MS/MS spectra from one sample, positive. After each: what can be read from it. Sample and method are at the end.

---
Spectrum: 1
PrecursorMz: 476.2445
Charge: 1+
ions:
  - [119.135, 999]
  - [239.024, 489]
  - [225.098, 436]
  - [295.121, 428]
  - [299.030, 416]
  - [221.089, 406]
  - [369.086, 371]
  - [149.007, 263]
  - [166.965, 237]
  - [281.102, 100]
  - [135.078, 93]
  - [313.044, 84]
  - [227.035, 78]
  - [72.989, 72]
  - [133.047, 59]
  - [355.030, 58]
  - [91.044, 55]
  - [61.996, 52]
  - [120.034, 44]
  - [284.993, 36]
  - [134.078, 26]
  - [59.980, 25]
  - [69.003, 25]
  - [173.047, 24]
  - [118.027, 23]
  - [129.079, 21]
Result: Reads as siloxane background ion. A better scan would help confirm this. Estimated probability 0.93. Retention time: 11.9 min.

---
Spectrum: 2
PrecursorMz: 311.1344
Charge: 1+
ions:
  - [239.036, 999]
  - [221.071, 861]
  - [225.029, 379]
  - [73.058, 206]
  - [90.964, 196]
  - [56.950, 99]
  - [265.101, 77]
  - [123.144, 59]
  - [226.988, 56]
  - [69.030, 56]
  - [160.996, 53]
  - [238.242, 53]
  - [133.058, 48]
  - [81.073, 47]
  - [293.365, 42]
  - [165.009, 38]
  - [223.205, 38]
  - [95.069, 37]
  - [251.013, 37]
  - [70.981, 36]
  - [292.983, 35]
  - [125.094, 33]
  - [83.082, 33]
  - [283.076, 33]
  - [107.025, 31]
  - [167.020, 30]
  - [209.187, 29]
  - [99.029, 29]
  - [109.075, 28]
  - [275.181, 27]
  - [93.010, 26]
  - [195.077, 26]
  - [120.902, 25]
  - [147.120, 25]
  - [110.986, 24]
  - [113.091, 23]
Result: Reads as siloxane background ion. A better scan would help confirm this. Estimated probability 0.93. Retention time: 11.9 min.

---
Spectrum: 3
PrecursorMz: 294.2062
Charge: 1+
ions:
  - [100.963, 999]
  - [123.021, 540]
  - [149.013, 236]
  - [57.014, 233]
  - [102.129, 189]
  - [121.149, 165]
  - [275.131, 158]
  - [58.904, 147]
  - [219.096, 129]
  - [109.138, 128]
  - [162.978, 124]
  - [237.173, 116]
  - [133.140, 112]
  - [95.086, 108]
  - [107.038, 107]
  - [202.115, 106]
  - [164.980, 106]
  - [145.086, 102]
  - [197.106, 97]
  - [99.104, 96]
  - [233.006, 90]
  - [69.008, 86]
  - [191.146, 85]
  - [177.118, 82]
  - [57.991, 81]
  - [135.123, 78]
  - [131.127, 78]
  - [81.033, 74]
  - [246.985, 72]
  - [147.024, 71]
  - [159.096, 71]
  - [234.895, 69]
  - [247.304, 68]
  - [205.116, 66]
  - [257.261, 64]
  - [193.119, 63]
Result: Best ion formula, uncertain: C17H28NO3+. Some main peaks are unassigned, so the spectrum may be mixed. Retention time: 11.9 min.

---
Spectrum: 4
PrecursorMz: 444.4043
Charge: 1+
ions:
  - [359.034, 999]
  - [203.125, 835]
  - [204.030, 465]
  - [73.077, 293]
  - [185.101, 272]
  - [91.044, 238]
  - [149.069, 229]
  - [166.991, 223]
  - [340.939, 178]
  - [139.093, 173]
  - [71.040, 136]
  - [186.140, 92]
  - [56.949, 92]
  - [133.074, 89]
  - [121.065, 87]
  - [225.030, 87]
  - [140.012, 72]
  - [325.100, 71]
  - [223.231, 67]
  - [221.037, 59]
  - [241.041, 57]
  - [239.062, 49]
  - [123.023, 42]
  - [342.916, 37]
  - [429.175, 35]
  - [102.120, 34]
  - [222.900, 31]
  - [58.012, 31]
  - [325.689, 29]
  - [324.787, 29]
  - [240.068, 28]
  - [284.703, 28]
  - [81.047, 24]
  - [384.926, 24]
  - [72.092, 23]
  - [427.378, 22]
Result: Best ion formula, uncertain: C26H54NO4+. Some main peaks are unassigned, so the spectrum may be mixed. Retention time: 11.9 min.

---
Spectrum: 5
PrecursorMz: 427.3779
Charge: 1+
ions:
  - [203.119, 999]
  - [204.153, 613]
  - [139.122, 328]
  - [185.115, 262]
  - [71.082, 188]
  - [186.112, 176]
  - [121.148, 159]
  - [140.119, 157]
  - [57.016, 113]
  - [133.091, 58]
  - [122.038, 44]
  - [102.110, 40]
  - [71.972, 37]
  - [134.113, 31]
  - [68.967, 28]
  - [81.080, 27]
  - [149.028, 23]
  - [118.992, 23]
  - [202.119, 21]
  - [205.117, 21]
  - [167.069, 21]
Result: Ion formula C26H51O4+; adduct and structure open. A better scan would help confirm this. Some main peaks are unassigned, so the spectrum may be mixed. Retention time: 11.9 min.

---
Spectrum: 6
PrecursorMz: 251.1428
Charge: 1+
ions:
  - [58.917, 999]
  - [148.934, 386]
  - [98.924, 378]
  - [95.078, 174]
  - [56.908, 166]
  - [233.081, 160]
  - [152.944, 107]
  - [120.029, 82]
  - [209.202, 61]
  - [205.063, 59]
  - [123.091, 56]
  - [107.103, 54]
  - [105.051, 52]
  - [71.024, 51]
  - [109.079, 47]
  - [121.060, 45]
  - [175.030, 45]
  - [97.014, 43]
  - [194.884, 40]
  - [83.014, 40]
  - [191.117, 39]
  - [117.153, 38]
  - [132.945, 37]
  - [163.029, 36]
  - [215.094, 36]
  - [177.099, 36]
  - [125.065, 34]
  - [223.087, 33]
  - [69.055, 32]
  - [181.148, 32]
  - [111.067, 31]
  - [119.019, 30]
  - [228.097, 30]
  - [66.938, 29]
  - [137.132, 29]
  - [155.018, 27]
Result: Unknown. Retention time: 11.9 min.

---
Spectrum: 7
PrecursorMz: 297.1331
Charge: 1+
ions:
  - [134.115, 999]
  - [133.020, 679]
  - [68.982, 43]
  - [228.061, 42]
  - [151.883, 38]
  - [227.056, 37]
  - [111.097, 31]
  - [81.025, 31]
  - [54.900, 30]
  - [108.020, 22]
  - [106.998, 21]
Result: Best ion formula, uncertain: C15H21O6+. Another ion of the same compound would help confirm this. Some main peaks are unassigned, so the spectrum may be mixed. Retention time: 11.9 min.

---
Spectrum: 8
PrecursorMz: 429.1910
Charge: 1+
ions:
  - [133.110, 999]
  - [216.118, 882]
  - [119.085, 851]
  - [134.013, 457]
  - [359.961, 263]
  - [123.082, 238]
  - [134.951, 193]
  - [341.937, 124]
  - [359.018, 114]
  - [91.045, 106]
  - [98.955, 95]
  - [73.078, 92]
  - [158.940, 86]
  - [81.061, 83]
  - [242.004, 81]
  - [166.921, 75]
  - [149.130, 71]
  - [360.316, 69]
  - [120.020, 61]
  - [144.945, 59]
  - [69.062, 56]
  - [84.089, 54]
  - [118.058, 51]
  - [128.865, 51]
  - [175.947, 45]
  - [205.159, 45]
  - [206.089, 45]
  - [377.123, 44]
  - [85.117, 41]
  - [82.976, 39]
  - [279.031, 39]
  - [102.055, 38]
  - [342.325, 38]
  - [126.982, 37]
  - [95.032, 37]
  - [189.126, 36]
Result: Best ion formula, uncertain: C24H29O7+. Another ion of the same compound would help confirm this. Some main peaks are unassigned, so the spectrum may be mixed. Retention time: 11.9 min.

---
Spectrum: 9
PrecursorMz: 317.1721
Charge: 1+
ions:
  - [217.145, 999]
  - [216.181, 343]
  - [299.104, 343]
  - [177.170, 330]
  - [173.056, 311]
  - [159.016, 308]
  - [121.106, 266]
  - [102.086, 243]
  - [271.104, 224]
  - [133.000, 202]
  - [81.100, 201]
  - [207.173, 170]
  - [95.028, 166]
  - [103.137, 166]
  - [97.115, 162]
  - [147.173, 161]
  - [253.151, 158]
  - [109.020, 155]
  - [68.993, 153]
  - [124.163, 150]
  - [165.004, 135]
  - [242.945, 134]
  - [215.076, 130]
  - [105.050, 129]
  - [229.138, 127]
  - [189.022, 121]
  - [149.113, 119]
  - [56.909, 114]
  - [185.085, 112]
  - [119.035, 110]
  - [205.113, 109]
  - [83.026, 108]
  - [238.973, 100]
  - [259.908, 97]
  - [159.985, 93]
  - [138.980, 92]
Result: No confident match or formula. Retention time: 11.9 min.

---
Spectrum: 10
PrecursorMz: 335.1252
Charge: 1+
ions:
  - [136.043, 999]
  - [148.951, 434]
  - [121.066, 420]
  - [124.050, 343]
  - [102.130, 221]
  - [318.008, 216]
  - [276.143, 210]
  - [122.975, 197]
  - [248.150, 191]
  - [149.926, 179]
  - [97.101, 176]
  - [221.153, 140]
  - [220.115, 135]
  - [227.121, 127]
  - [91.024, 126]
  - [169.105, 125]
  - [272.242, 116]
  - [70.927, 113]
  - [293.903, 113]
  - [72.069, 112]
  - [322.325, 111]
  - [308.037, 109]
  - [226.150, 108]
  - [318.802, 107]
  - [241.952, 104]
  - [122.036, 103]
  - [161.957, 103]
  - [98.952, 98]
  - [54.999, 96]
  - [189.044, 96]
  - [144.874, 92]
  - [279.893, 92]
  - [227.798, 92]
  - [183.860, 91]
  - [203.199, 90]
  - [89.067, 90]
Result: Unknown. Retention time: 11.9 min.

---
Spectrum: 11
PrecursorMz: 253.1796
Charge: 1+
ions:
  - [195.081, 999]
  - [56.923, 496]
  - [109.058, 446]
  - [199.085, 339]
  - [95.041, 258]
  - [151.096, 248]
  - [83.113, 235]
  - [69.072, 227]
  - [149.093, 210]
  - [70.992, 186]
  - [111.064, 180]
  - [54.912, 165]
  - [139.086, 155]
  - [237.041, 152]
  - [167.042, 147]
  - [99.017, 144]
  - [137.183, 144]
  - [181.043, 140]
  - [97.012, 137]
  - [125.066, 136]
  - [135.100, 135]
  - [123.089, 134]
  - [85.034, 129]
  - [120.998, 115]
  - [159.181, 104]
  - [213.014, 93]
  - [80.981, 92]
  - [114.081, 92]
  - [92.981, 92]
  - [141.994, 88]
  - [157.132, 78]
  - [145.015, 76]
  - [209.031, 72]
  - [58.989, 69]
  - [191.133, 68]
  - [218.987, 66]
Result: Best ion formula, uncertain: C15H25O3+. Another ion of the same compound would help confirm this. Some main peaks are unassigned, so the spectrum may be mixed. Retention time: 11.9 min.

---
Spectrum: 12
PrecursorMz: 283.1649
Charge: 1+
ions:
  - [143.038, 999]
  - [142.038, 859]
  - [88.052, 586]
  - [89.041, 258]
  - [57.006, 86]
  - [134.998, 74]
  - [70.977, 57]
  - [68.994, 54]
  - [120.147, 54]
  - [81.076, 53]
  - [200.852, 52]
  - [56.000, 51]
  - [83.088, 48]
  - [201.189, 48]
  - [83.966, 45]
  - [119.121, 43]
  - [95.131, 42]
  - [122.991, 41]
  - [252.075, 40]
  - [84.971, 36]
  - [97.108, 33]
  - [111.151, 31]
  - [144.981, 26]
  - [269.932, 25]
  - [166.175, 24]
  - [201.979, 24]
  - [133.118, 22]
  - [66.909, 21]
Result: Best ion formula, uncertain: C14H23N2O4+. A better scan would help confirm this. Retention time: 11.9 min.

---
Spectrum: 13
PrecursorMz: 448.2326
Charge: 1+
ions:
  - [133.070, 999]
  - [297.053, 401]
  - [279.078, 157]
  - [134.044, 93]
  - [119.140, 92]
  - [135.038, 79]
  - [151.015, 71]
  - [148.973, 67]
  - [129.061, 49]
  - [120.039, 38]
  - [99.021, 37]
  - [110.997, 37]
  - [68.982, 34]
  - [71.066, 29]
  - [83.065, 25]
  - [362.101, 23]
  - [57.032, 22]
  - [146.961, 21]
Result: Ion formula C24H34NO7+; adduct and structure open. A better scan would help confirm this. Retention time: 11.9 min.

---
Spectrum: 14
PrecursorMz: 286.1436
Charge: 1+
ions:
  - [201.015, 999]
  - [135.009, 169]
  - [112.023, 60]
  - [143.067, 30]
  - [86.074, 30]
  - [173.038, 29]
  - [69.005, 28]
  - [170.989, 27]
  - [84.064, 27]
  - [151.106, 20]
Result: Best ion formula, uncertain: C17H20NO3+. A better scan would help confirm this. Some main peaks are unassigned, so the spectrum may be mixed. Retention time: 11.9 min.

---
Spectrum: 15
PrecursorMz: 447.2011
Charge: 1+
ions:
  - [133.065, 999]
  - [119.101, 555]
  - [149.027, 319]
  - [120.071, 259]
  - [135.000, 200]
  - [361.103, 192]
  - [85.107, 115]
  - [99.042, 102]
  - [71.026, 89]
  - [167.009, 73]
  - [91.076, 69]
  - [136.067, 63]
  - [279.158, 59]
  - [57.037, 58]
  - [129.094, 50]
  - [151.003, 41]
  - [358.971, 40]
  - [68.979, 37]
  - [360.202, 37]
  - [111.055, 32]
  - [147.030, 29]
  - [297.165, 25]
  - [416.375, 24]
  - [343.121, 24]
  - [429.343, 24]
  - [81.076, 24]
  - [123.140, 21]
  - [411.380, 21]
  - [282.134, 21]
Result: Best ion formula, uncertain: C24H31O8+. Some main peaks are unassigned, so the spectrum may be mixed. Retention time: 11.9 min.

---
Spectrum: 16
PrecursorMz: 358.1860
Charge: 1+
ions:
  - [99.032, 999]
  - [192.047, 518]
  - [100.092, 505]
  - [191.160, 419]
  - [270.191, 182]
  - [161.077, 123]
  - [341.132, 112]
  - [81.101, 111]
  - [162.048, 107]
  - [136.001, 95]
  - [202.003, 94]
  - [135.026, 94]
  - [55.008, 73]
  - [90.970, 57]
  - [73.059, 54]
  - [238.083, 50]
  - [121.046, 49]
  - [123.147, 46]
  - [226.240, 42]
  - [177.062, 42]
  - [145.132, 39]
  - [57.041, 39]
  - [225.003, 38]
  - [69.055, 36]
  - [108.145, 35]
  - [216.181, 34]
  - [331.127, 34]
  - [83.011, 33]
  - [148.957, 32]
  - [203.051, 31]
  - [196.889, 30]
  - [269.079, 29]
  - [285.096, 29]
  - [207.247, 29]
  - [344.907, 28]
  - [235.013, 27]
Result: Ion formula C17H28NO7+; adduct and structure open. A better scan would help confirm this. Some main peaks are unassigned, so the spectrum may be mixed. Retention time: 11.9 min.

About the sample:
Organism: Homo sapiens
Instrument: Orbitrap Eclipse
Preparation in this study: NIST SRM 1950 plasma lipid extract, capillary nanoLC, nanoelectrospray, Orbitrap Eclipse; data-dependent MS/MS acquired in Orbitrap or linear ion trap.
Method: MS/MS in quadrupole linear ion trap
Material: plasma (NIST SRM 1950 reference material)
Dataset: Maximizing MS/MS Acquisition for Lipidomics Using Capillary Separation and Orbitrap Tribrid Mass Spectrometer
Keywords: lipidomics, nanoLC, tribrid instrument
